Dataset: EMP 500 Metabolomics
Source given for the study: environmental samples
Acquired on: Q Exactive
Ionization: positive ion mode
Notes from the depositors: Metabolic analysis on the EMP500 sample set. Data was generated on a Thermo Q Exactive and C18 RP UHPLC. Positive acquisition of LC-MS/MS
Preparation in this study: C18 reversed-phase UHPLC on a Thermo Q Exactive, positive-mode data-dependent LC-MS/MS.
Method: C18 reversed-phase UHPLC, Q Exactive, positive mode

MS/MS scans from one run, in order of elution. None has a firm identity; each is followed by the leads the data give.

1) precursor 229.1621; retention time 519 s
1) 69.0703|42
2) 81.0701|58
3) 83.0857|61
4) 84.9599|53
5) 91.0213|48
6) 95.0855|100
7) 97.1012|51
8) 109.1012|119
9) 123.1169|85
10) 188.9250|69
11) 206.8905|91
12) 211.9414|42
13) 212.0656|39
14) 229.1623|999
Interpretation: Likely formula C13H24OS ([M+H]+, ion C13H25OS+).
Annotated peaks: 229.1623 precursor | 123.1169 C9H15+ | 109.1012 C8H13+ | 97.1012 C7H13+ | 95.0855 C7H11+ | 91.0213 C3H7OS+ | 83.0857 C6H11+ | 81.0701 C6H9+ | 69.0703 C5H9+

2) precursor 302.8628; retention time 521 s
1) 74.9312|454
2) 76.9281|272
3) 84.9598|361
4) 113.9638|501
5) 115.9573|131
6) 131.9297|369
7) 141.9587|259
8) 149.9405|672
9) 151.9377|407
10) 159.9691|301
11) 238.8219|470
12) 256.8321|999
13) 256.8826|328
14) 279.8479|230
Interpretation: Reads as inorganic or metal-containing ion.

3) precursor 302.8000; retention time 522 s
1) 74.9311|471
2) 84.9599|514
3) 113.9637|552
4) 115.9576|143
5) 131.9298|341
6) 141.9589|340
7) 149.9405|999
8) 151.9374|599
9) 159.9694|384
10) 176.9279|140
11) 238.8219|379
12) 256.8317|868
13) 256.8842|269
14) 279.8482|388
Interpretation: Reads as inorganic or metal-containing ion.
